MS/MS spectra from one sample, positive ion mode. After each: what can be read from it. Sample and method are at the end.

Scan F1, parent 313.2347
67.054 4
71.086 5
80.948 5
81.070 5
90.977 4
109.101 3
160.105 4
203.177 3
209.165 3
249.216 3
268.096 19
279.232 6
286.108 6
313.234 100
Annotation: The ion is C16H34NaO4+. Another ion of the same compound would help confirm this. Retention 247 s.

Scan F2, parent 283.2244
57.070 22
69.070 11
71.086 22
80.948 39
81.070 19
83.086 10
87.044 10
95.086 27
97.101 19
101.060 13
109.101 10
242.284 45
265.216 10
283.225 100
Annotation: By mass alone: 83.086 C6H11+, 81.070 C6H9+, 71.086 C5H11+, 69.070 C5H9+, 57.070 C4H9+. Retention 261 s.

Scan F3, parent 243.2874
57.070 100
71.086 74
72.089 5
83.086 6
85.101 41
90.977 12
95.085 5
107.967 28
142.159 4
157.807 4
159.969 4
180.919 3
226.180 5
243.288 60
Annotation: The ion is C16H36N+. What was isolated is the M+1 isotope of that ion. Retention 250 s.

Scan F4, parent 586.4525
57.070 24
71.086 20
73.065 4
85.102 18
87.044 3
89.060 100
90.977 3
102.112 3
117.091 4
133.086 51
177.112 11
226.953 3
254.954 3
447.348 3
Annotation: [M+NH4]+ of C29H60O10; a weak lead is CCCCCCCCCCCOCCOCCOCCOCCOCCOCCOCCOCCOCCO or something close to it. Class: Organooxygen compounds. Retention 260 s.
Fragment ions: 177.112: C8H17O4+ | 133.086: C6H13O3+ | 89.060: C4H9O2+ | 85.102: C6H13+ | 71.086: C5H11+ | 57.070: C4H9+
Ranked candidates for C29H60O10 [M+NH4]+: CCCCCCCCCCCOCCOCCOCCOCCOCCOCCOCCOCCOCCO (53%) | something else (47%)

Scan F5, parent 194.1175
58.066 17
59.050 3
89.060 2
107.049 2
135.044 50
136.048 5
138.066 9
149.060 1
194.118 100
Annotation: [M]+ of C11H16NO2; a weak lead is (4-carboxyphenyl)methyl-trimethylazanium, C[N+](C)(C)Cc1ccc(C(=O)O)cc1 or something close to it. Retention 261 s.
Fragment ions: 194.118: C11H16NO2+ precursor | 135.044: C8H7O2+ | 59.050: C3H7O+ | 58.066: C3H8N+
Ranked candidates for C11H16NO2 [M]+: (4-carboxyphenyl)methyl-trimethylazanium, C[N+](C)(C)Cc1ccc(C(=O)O)cc1 (39%) | (3-carboxyphenyl)methyl-trimethylazanium, C[N+](C)(C)Cc1cccc(C(=O)O)c1 (6%) | something else (55%)

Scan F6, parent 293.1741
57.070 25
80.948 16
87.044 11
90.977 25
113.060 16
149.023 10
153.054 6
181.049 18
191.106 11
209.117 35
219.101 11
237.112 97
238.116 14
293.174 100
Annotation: C17H25O4+; most likely C17H24O4 as [M+H]+. No structure assigned. A better scan would help confirm this. Retention 252 s.
Fragment ions: 293.174: C17H25O4+ precursor | 237.112: C13H17O4+ | 219.101: C13H15O3+ | 209.117: C12H17O3+ | 191.106: C12H15O2+ | 181.049: C9H9O4+ | 153.054: C8H9O3+ | 149.023: C8H5O3+ | 113.060: C6H9O2+ | 87.044: C4H7O2+ | 57.070: C4H9+

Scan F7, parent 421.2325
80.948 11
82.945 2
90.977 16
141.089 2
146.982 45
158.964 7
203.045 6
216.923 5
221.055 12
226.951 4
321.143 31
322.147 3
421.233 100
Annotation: [M+Na]+ of C18H39O7P, probably Tri(butoxyethyl)phosphate, CCCCOCCOP(=O)(OCCOCCCC)OCCOCCCC. Class: Organic phosphoric acids and derivatives. A better scan would help confirm this. Retention 255 s.
Fragment ions: 421.233: C18H39NaO7P+ precursor | 321.143: C12H27NaO6P+ | 221.055: C6H15NaO5P+ | 203.045: C6H13NaO4P+ | 146.982: C2H5NaO4P+
Ranked candidates for C18H39O7P [M+Na]+: Tri(butoxyethyl)phosphate, CCCCOCCOP(=O)(OCCOCCCC)OCCOCCCC (82%) | something else (18%)

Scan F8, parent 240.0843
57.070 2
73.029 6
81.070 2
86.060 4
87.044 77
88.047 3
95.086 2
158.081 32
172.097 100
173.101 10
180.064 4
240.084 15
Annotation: C9H15NNaO5+; most likely C9H15NO5 as [M+Na]+. No structure assigned. Another ion of the same compound would help confirm this. Retention 258 s.
Fragment ions: 240.084: C9H15NNaO5+ precursor | 180.064: C7H11NNaO3+ | 172.097: C8H14NO3+ | 158.081: C7H12NO3+ | 87.044: C4H7O2+ | 73.029: C3H5O2+

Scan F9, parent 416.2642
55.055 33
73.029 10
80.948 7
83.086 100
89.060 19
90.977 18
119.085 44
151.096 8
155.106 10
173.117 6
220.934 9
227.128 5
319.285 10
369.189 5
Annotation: C21H38NO7+; most likely C21H34O7 as [M+NH4]+. No structure assigned. Retention 257 s.
Fragment ions: 227.128: C12H19O4+ | 173.117: C9H17O3+ | 155.106: C9H15O2+ | 151.096: C6H15O4+ | 119.085: C9H11+ | 89.060: C4H9O2+ | 83.086: C6H11+ | 73.029: C3H5O2+ | 55.055: C4H7+

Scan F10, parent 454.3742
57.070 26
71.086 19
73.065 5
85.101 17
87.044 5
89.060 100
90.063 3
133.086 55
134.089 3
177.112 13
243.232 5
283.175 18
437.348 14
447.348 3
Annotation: [M+NH4]+ of C23H48O7; a weak lead is CCCCCCCCCCCOCCOCCOCCOCCOCCOCCO or something close to it. Class: Organooxygen compounds. Retention 262 s.
Fragment ions: 437.348: C23H49O7+ | 283.175: C12H27O7+ | 243.232: C15H31O2+ | 177.112: C8H17O4+ | 133.086: C6H13O3+ | 89.060: C4H9O2+ | 87.044: C4H7O2+ | 85.101: C6H13+ | 73.065: C4H9O+ | 71.086: C5H11+ | 57.070: C4H9+
Ranked candidates for C23H48O7 [M+NH4]+: CCCCCCCCCCCOCCOCCOCCOCCOCCOCCO (67%) | something else (33%)

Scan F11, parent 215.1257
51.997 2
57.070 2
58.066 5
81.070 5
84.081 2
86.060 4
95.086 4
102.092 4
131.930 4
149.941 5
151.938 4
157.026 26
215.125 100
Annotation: Best ion formula, uncertain: C9H20NaO4+. May be an in-source fragment. Retention 249 s.

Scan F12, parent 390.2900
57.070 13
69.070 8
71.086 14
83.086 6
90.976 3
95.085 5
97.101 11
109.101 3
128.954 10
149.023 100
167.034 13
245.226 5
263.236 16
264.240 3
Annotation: By mass alone: 97.101 C7H13+, 83.086 C6H11+, 71.086 C5H11+, 69.070 C5H9+, 57.070 C4H9+. Retention 257 s.

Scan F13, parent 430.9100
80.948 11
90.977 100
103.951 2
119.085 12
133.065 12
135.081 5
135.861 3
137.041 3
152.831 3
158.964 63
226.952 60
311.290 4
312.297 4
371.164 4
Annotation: Likely inorganic or metal-containing ion. Retention 245 s.

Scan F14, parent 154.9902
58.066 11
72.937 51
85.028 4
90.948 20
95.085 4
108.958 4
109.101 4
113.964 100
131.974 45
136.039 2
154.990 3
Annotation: Likely inorganic or metal-containing ion. Retention 256 s.

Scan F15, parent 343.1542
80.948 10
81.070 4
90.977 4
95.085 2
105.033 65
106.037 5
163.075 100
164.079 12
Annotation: [M+H]+ of C20H22O5; best candidate, uncertain: Di(propylene glycol) dibenzoate, CC(COCC(C)OC(=O)c1ccccc1)OC(=O)c1ccccc1. Class: Benzene and substituted derivatives. Retention 247 s.
Fragment ions: 163.075: C10H11O2+ | 105.033: C7H5O+ | 81.070: C6H9+
Ranked candidates for C20H22O5 [M+H]+: Di(propylene glycol) dibenzoate, CC(COCC(C)OC(=O)c1ccccc1)OC(=O)c1ccccc1 (60%) | 2-(2-benzoyloxypropoxy)propyl benzoate, CC(COC(=O)c1ccccc1)OCC(C)OC(=O)c1ccccc1 (11%) | 3-(3-benzoyloxypropoxy)propyl benzoate, O=C(OCCCOCCCOC(=O)c1ccccc1)c1ccccc1 (10%) | 2-(1-benzoyloxypropan-2-yloxy)propyl benzoate, CC(COC(=O)c1ccccc1)OC(C)COC(=O)c1ccccc1 (9%) | something else (10%)

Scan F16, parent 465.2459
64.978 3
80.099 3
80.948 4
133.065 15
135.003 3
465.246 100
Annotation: C23H38NaO8+; most likely C23H38O8 as [M+Na]+. No structure assigned. Another ion of the same compound would help confirm this. Retention 249 s.
Fragment ions: 465.246: C23H38NaO8+ precursor | 133.065: C9H9O+

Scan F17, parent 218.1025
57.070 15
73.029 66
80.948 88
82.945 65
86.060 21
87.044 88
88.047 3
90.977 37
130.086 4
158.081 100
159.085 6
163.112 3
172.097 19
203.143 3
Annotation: C9H16NO5+; most likely C9H15NO5 as [M+H]+. No structure assigned. Retention 257 s.
Fragment ions: 172.097: C8H14NO3+ | 158.081: C7H12NO3+ | 87.044: C4H7O2+ | 86.060: C4H8NO+ | 73.029: C3H5O2+ | 57.070: C4H9+

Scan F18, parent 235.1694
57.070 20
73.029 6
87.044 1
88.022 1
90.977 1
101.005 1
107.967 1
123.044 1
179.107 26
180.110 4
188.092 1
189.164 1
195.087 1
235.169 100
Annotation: [M+H]+ of C15H22O2, probably 3,5-Ditert-butyl-4-hydroxybenzaldehyde, CC(C)(C)c1cc(C=O)cc(C(C)(C)C)c1O. Retention 245 s.
Fragment ions: 235.169: C15H23O2+ precursor | 179.107: C11H15O2+ (*c1cc(C=O)cc(C(C)(C)C)c1O) | 87.044: C4H7O2+ | 73.029: C3H5O2+ | 57.070: C4H9+ (*C(C)(C)C)
Ranked candidates for C15H22O2 [M+H]+: 3,5-Ditert-butyl-4-hydroxybenzaldehyde, CC(C)(C)c1cc(C=O)cc(C(C)(C)C)c1O (86%) | 3,5-Di-tert-butylsalicylaldehyde, CC(C)(C)c1cc(C=O)c(O)c(C(C)(C)C)c1 (6%) | something else (8%)

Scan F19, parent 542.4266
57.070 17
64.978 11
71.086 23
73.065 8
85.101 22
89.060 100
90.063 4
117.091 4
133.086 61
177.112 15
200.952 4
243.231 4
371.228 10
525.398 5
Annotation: [M+NH4]+ of C27H56O9; a weak lead is CCCCCCCCCCCOCCOCCOCCOCCOCCOCCOCCOCCO or something close to it. Class: Organooxygen compounds. Retention 260 s.
Fragment ions: 525.398: C27H57O9+ | 371.228: C16H35O9+ | 177.112: C8H17O4+ | 133.086: C6H13O3+ | 89.060: C4H9O2+ | 85.101: C6H13+ | 73.065: C4H9O+ | 71.086: C5H11+ | 57.070: C4H9+
Ranked candidates for C27H56O9 [M+NH4]+: CCCCCCCCCCCOCCOCCOCCOCCOCCOCCOCCOCCO (60%) | something else (40%)

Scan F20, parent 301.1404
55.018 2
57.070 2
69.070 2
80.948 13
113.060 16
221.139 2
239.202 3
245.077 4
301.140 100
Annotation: Best ion formula, uncertain: C16H22NaO4+. A better scan would help confirm this. Retention 260 s.
Fragment ions: 301.140: C16H22NaO4+ precursor | 245.077: C12H14NaO4+ | 113.060: C6H9O2+ | 69.070: C5H9+ | 57.070: C4H9+ | 55.018: C3H3O+

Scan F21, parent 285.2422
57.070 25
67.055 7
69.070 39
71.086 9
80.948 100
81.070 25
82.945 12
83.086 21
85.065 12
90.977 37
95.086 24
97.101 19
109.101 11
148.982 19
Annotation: The ion is C17H33O3+. Retention 258 s.
Fragment ions: 109.101: C8H13+ | 97.101: C7H13+ | 95.086: C7H11+ | 85.065: C5H9O+ | 83.086: C6H11+ | 81.070: C6H9+ | 71.086: C5H11+ | 69.070: C5H9+ | 67.055: C5H7+ | 57.070: C4H9+

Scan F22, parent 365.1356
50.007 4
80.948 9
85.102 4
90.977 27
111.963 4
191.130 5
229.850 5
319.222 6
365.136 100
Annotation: Best ion formula, uncertain: C20H22NaO5+. Another ion of the same compound would help confirm this. Retention 246 s.

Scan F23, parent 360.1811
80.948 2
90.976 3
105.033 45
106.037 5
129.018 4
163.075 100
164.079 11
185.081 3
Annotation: [M+NH4]+ of C20H22O5; best candidate, uncertain: Di(propylene glycol) dibenzoate, CC(COCC(C)OC(=O)c1ccccc1)OC(=O)c1ccccc1. Retention 252 s.
Fragment ions: 163.075: C10H11O2+ | 129.018: C5H5O4+ | 105.033: C7H5O+
Ranked candidates for C20H22O5 [M+NH4]+: Di(propylene glycol) dibenzoate, CC(COCC(C)OC(=O)c1ccccc1)OC(=O)c1ccccc1 (63%) | 2-(2-benzoyloxypropoxy)propyl benzoate, CC(COC(=O)c1ccccc1)OCC(C)OC(=O)c1ccccc1 (14%) | 2-(1-benzoyloxypropan-2-yloxy)propyl benzoate, CC(COC(=O)c1ccccc1)OC(C)COC(=O)c1ccccc1 (6%) | 3-(3-benzoyloxypropoxy)propyl benzoate, O=C(OCCCOCCCOC(=O)c1ccccc1)c1ccccc1 (4%) | something else (13%)

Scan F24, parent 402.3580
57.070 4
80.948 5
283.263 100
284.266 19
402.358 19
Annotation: Best ion formula, uncertain: C23H48NO4+. Retention 256 s.
Fragment ions: 402.358: C23H48NO4+ precursor | 283.263: C18H35O2+
Ranked candidates for C23H48NO4 [M]+: 2-hexadecanoyloxyethyl-bis(2-hydroxyethyl)-methylazanium, CCCCCCCCCCCCCCCC(=O)OCC[N+](C)(CCO)CCO (30%) | something else (70%)

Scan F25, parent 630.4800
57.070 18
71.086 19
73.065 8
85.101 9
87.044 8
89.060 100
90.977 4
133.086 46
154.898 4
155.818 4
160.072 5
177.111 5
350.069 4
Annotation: [M+NH4]+ of C31H64O11; a weak lead is CCCCCCCCCCCOCCOCCOCCOCCOCCOCCOCCOCCOCCOCCO or something close to it. Class: Organooxygen compounds. Retention 260 s.
Fragment ions: 177.111: C8H17O4+ | 133.086: C6H13O3+ | 89.060: C4H9O2+ | 87.044: C4H7O2+ | 85.101: C6H13+ | 73.065: C4H9O+ | 71.086: C5H11+ | 57.070: C4H9+
Ranked candidates for C31H64O11 [M+NH4]+: CCCCCCCCCCCOCCOCCOCCOCCOCCOCCOCCOCCOCCOCCO (59%) | something else (41%)

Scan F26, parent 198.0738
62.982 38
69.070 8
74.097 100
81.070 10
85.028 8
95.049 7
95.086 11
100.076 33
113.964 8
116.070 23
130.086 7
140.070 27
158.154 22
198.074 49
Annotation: By mass alone: 116.070 C5H10NO2+, 85.028 C4H5O2+, 74.097 C4H12N+, 69.070 C5H9+. Retention 260 s.

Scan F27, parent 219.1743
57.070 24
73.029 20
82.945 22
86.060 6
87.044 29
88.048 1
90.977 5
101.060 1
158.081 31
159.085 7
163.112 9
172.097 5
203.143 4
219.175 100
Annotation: C15H23O+; most likely C15H22O as [M+H]+. No structure assigned. Retention 253 s.

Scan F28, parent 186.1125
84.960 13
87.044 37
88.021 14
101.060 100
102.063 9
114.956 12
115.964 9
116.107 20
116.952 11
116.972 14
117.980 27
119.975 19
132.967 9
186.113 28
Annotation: Best ion formula, uncertain: C9H16NO3+. Retention 261 s.
Fragment ions: 186.113: C9H16NO3+ precursor | 116.107: C6H14NO+ | 101.060: C5H9O2+ | 87.044: C4H7O2+

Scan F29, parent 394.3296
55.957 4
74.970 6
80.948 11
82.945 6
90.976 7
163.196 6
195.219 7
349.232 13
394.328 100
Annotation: The ion is C22H45NNaO3+. Another ion of the same compound would help confirm this. Retention 257 s.

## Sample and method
MS platform: Q Exactive
Method: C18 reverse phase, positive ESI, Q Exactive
Run type: blank
